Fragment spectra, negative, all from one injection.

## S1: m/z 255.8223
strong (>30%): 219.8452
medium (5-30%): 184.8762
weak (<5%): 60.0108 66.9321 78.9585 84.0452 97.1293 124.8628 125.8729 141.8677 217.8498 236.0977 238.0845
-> Reads as inorganic or metal-containing ion. A better scan would help confirm this. Confidence 0.78. RT 1.8 min. CE 35.

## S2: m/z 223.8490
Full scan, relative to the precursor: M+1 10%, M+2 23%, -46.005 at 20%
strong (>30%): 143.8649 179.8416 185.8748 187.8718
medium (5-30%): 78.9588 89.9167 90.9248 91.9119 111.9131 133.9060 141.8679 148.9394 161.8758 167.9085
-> Reads as inorganic or metal-containing ion. Confidence 0.80. RT 1.7 min. CE 35.

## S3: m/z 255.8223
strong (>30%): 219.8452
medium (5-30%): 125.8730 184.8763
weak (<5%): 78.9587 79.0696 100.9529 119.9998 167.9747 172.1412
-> Reads as inorganic or metal-containing ion. A better scan would help confirm this. Confidence 0.78. RT 1.7 min. CE 35.

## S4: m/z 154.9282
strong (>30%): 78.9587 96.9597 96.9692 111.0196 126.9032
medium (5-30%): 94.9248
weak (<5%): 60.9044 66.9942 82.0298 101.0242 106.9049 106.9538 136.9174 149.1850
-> Reads as inorganic or metal-containing ion. A better scan would help confirm this. Confidence 0.78. The spectrum may be mixed. RT 1.7 min. CE 35.

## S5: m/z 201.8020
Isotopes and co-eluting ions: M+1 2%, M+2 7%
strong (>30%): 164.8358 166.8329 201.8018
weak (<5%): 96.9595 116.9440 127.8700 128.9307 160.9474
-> Reads as inorganic or metal-containing ion. A better scan would help confirm this. Confidence 0.78. RT 1.7 min. CE 35.

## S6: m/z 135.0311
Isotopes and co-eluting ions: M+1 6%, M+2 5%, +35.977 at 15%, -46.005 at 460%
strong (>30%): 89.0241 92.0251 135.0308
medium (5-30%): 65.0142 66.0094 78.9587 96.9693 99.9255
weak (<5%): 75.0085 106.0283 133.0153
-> Composition C5H3N4O-; not identified further. RT 1.7 min. CE 35.

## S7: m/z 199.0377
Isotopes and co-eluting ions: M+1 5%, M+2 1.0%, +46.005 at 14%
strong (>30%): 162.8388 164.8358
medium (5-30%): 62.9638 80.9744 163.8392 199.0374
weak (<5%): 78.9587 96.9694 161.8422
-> Reads as inorganic or metal-containing ion. Confidence 0.80. RT 1.7 min. CE 35.

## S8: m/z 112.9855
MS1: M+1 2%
strong (>30%): 68.9955 [CF3- (CO2 lost)]
medium (5-30%): 69.0342
weak (<5%): 63.9069 64.9286
-> [M-H]- of C2HF3O2, probably Trifluoroacetic acid, O=C(O)C(F)(F)F. Class: Carboxylic acids and derivatives. Confidence 0.79. RT 1.8 min. CE 35.
Ranked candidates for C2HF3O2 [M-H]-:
  Trifluoroacetic acid, O=C(O)C(F)(F)F: 79%
  something else: 21%

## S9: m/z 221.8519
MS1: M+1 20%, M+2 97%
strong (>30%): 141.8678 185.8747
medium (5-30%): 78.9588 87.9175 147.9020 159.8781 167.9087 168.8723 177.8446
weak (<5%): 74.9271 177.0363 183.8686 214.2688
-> Reads as inorganic or metal-containing ion. Confidence 0.80. RT 1.7 min. CE 35.

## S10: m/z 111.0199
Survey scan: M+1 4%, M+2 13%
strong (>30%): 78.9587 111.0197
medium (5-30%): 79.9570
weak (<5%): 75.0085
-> Reads as inorganic or metal-containing ion. Confidence 0.80. RT 1.8 min. CE 35.

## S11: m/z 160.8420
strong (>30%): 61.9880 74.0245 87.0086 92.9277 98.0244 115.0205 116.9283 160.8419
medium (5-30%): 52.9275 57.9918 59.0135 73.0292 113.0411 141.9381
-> No formula scored well. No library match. RT 1.8 min. CE 35.

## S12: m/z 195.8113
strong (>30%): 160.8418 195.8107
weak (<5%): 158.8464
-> Reads as inorganic or metal-containing ion. Confidence 0.80. RT 1.7 min. CE 35.

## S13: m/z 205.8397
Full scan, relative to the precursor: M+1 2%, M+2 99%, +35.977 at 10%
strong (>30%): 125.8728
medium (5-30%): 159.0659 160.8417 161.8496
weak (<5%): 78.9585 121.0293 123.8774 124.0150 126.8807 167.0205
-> Reads as inorganic or metal-containing ion. Confidence 0.80. RT 1.7 min. CE 35.

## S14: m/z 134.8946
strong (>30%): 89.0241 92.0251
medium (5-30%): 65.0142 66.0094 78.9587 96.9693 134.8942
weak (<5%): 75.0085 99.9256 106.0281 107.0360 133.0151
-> No formula scored well. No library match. The spectrum may be mixed. RT 1.8 min. CE 35.

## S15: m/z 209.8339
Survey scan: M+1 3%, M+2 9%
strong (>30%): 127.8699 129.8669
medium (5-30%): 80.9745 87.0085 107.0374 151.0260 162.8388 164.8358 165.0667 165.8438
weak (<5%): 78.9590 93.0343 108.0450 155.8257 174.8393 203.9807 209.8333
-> Reads as inorganic or metal-containing ion. Confidence 0.80. RT 1.7 min. CE 35.

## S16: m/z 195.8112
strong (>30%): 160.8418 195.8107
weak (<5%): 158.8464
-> Reads as inorganic or metal-containing ion. Confidence 0.80. RT 1.7 min. CE 35.

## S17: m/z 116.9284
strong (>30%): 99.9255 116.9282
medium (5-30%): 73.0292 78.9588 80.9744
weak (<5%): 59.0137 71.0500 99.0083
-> Reads as inorganic or metal-containing ion. Confidence 0.80. RT 1.7 min. CE 35.

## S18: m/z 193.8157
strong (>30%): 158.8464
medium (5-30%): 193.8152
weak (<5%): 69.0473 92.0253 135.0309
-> Reads as inorganic or metal-containing ion. A better scan would help confirm this. Confidence 0.78. RT 1.7 min. CE 35.

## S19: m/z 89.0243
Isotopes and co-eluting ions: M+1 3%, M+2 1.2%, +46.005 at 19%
strong (>30%): 89.0241 [precursor]
weak (<5%): 60.9929 [CHO3- (C2H4 lost)] 71.0135 [C3H3O2- (H2O lost)] 72.9928 [C2HO3- (CH4 lost)] 87.0086
-> Tentatively Lactic acid, CC(O)C(=O)O or a related isomer (C3H6O3, [M-H]-). Confidence 0.52. RT 1.7 min. CE 35.
Ranked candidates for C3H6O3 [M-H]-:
  Lactic acid, CC(O)C(=O)O: 43%
  Dihydroxyacetone, O=C(CO)CO: 6%
  something else: 51%

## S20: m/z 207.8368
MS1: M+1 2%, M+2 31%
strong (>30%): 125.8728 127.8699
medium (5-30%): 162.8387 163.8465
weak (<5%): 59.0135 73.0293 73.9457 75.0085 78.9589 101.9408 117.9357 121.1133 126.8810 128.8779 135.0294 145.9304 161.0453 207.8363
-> Reads as inorganic or metal-containing ion. Confidence 0.80. RT 1.7 min. CE 35.

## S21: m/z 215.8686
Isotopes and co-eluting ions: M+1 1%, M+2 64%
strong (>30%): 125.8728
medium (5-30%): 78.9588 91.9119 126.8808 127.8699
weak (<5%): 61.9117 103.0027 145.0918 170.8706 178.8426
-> Reads as inorganic or metal-containing ion. Confidence 0.80. RT 1.7 min. CE 35.

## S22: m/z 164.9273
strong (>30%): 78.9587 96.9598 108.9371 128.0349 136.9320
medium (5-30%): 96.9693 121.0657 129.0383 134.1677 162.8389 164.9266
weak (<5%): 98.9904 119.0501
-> Reads as inorganic or metal-containing ion. Confidence 0.80. The spectrum may be mixed. RT 1.7 min. CE 35.

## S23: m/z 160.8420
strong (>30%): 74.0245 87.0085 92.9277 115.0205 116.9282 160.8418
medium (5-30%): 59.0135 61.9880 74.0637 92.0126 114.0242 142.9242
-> No formula scored well. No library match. RT 1.7 min. CE 35.

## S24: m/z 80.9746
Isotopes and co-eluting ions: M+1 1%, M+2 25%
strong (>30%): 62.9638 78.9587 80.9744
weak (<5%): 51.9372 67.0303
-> Composition H2O3P-; not identified further. Possibly formed in the source. RT 1.7 min. CE 35.

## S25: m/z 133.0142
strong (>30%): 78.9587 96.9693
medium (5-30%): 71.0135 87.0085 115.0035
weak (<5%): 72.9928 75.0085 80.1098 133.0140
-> Composition C4H5O5-; not identified further. Much of the strong signal is not assigned to this ion. The spectrum may be mixed. RT 1.8 min. CE 35.

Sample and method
Organism or sample type: Homo sapiens
Mass spectrometer: Thermo Fusion Tribrid Orbitrap
Study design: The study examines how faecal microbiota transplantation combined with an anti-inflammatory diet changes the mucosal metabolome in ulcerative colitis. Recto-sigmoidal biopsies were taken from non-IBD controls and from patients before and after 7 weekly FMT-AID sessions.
Treatment: before FMT-AID
Clinical group: ulcerative colitis
Material: colon biopsy
Sample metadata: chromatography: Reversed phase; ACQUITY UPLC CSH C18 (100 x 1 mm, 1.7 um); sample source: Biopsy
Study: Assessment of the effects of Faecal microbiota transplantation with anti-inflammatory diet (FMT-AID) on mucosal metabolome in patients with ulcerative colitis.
